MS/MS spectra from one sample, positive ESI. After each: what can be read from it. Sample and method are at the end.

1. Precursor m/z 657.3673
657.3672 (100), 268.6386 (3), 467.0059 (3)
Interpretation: Ion formula probably C28H58NaO15+. Another ion of the same compound would help confirm this. tR 4.0 min.

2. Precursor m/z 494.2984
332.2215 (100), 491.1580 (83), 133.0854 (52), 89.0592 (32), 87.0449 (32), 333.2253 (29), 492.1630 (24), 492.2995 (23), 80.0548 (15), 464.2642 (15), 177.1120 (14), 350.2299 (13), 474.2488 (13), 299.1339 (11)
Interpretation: Low-mass fragments fit 89.0592 C4H9O2+, 87.0449 C4H7O2+. tR 4.4 min.

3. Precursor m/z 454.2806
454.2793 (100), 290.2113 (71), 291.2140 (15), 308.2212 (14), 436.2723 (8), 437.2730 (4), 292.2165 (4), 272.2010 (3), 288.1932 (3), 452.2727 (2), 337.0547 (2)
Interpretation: Likely formula C24H39NO7 ([M+H]+, ion C24H40NO7+). tR 4.5 min.
Annotated peaks: m/z 272.2010 C18H26NO+; m/z 288.1932 C18H26NO2+; m/z 290.2113 C18H28NO2+; m/z 308.2212 C18H30NO3+

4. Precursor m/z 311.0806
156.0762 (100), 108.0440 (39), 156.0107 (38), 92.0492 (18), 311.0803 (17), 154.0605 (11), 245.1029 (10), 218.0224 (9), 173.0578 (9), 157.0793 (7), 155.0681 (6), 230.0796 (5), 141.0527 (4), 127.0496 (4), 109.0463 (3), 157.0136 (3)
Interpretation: [M+H]+ of C12H14N4O4S, probably Sulfadimethoxine, COc1cc(NS(=O)(=O)c2ccc(N)cc2)nc(OC)n1. tR 4.4 min.
Chance of each structure for C12H14N4O4S [M+H]+: Sulfadimethoxine, COc1cc(NS(=O)(=O)c2ccc(N)cc2)nc(OC)n1 0.79; sulphamoprine, COc1cc(OC)nc(NS(=O)(=O)c2ccc(N)cc2)n1 0.09; Sulfadoxine, COc1ncnc(NS(=O)(=O)c2ccc(N)cc2)c1OC 0.05; not listed 0.07
Annotated peaks: m/z 92.0492 C6H6N+; m/z 108.0440 C6H6NO+; m/z 154.0605 C6H8N3O2+; m/z 156.0107 C6H6NO2S+; m/z 156.0762 C6H10N3O2+; m/z 218.0224 C6H8N3O4S+; m/z 245.1029 C12H13N4O2+; m/z 311.0803 precursor

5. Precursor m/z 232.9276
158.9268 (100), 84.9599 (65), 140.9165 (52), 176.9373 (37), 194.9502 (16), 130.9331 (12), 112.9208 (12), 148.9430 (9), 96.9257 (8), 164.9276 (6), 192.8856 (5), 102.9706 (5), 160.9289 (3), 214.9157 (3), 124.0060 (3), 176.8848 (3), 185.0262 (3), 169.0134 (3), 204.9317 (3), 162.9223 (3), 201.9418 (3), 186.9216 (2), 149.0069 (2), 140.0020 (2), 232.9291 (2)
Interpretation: Reads as inorganic or metal-containing ion. tR 0.2 min.

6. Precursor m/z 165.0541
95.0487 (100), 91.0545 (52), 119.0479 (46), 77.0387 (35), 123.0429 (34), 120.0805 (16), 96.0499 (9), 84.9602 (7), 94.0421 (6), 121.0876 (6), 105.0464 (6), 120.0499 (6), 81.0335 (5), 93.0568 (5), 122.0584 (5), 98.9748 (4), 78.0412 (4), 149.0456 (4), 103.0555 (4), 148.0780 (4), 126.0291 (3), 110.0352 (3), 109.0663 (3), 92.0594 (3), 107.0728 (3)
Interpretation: Losses from the precursor: C2H2O to 123.0429, CH2O2 to 119.0479, C2H2O3 to 91.0545. Formula candidates: C9H9O3+ 0.96. If C9H9O3+: fragment formulas: 123.0429 C7H7O2+, 119.0479 C8H7O+, 95.0487 C6H7O+, 91.0545 C7H7+, 81.0335 C5H5O+, 77.0387 C6H5+. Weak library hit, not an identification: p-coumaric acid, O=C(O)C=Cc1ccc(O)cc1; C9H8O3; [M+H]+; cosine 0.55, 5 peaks. tR 0.3 min.

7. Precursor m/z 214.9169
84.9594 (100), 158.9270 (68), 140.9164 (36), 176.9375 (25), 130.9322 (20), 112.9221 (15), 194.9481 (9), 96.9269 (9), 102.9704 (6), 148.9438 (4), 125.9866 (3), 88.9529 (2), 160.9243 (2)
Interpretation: Reads as inorganic or metal-containing ion. tR 0.2 min.

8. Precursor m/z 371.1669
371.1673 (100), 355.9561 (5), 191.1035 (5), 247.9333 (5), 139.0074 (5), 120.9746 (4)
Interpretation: Ion formula probably C16H28NaO8+. A better scan would help confirm this. tR 4.5 min.

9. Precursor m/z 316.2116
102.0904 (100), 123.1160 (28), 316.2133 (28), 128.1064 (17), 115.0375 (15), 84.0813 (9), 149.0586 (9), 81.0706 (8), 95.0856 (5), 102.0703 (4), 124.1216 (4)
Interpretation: Likely formula C16H29NO5 ([M+H]+, ion C16H30NO5+). tR 2.8 min.
Chance of each structure for C16H29NO5 [M+H]+: COC(=O)CCC(=O)OCCN1C(C)(C)CC(O)CC1(C)C 0.11; CC1(C)CC(OC(=O)CCCC(=O)O)CC(C)(C)N1CCO (in silico) 0.03; COC(=O)CCC(=O)OC1CC(C)(C)N(CCO)C(C)(C)C1 (in silico) 0.03; not listed 0.83
Annotated peaks: m/z 81.0706 C6H9+; m/z 84.0813 C5H10N+; m/z 95.0856 C7H11+; m/z 102.0904 C5H12NO+; m/z 115.0375 C5H7O3+; m/z 123.1160 C9H15+; m/z 128.1064 C7H14NO+; m/z 149.0586 C9H9O2+; m/z 316.2133 precursor

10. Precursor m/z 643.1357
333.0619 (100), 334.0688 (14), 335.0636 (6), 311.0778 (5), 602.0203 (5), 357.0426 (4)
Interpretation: Ion formula probably C24H28N8NaO8S2+. tR 4.4 min.

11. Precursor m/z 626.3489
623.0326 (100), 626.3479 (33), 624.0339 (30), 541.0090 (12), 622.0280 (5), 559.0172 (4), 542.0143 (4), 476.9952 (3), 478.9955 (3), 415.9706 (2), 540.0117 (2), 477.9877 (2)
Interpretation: Ion formula probably C32H52NO11+. A better scan would help confirm this. Some main peaks are unassigned, so the spectrum may be mixed. tR 4.6 min.

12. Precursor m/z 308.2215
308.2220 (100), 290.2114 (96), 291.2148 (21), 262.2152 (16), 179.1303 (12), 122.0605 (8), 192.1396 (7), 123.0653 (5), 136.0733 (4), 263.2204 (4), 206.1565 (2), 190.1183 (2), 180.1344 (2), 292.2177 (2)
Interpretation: Likely formula C18H29NO3 ([M+H]+, ion C18H30NO3+). A better scan would help confirm this. tR 4.7 min.
Chance of each structure for C18H29NO3 [M+H]+: 1-hydroxy-12-(5-hydroxy-6-methylpyridin-2-yl)dodecan-6-one, Cc1nc(CCCCCCC(=O)CCCCCO)ccc1O 0.05; 12-(4-hydroxyanilino)dodecanoic acid, O=C(O)CCCCCCCCCCCNc1ccc(O)cc1 0.03; O=C(O)CC1(CN2CC3(CCCCC3)CC2=O)CCCCC1 0.03; not listed 0.89
Annotated peaks: m/z 122.0605 C7H8NO+; m/z 179.1303 C11H17NO+•; m/z 262.2152 C17H28NO+; m/z 290.2114 C18H28NO2+; m/z 308.2220 precursor

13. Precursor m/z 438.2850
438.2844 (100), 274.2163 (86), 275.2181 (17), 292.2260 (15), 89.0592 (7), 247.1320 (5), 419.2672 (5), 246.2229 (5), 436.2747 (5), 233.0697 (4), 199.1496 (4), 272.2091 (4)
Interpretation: Ion formula probably C24H40NO6+. tR 4.6 min.
Annotated peaks: m/z 247.1320 C15H19O3+; m/z 274.2163 C18H28NO+; m/z 292.2260 C18H30NO2+; m/z 438.2844 precursor

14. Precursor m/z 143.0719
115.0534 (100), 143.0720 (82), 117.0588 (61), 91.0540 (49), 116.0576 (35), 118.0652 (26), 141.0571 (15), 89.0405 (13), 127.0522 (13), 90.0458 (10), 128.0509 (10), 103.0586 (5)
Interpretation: Losses from the precursor: 3 H2O to 89.0405. Low-mass fragments fit 115.0534 C9H7+, 91.0540 C7H7+. tR 1.0 min.

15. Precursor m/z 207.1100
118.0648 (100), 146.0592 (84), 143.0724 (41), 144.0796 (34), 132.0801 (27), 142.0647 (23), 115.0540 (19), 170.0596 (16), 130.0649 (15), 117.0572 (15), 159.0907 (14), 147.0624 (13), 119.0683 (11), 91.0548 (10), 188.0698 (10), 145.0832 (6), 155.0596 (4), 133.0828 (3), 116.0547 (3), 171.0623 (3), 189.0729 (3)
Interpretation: Ion formula probably C9H16N2NaO2+. Another ion of the same compound would help confirm this. tR 0.9 min.

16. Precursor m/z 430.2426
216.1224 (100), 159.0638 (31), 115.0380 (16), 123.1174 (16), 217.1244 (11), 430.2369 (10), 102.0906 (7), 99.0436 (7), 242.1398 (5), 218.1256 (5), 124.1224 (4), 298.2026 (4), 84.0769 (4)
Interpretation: [M+H]+ of C21H35NO8, probably COC(=O)CCC(=O)OCCN1C(C)(C)CC(OC(=O)CCC(=O)OC)CC1(C)C. Likely class: Carboxylic acids and derivatives. tR 3.9 min.
Chance of each structure for C21H35NO8 [M+H]+: COC(=O)CCC(=O)OCCN1C(C)(C)CC(OC(=O)CCC(=O)OC)CC1(C)C 0.78; not listed 0.22
Annotated peaks: m/z 99.0436 C5H7O2+; m/z 102.0906 C5H12NO+; m/z 115.0380 C5H7O3+; m/z 123.1174 C9H15+; m/z 159.0638 C7H11O4+; m/z 216.1224 C10H18NO4+

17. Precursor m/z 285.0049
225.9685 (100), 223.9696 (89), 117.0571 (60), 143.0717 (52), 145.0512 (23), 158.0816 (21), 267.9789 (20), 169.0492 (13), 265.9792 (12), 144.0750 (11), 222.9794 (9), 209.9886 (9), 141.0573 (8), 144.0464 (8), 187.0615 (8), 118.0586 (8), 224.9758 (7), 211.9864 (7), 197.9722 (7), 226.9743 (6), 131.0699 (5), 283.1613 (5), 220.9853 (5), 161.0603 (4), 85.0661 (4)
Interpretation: Reads as metal adduct ion. tR 3.5 min.

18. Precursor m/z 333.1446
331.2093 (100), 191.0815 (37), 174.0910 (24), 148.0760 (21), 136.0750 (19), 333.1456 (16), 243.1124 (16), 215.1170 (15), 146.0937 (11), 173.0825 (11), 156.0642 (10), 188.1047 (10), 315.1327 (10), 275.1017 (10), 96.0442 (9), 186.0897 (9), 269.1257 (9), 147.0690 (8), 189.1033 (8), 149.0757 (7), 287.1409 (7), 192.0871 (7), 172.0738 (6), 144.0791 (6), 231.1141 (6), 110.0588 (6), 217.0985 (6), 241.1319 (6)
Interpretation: Likely calcium adduct ion: CaC11H25N4O5+. tR 4.3 min.

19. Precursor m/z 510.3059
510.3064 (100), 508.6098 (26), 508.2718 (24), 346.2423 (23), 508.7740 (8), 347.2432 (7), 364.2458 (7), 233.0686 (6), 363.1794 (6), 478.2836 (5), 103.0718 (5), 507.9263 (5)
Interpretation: Ion formula probably C27H44NO8+. A better scan would help confirm this. tR 4.7 min.

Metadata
Sample origin: Homo sapiens
MS platform: maXis
Preparation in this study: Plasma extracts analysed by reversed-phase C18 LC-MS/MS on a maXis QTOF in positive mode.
Method: C18 reversed phase, positive mode, maXis QTOF
Material: blood plasma
Title: ONR - Human-Plasma - QTOF
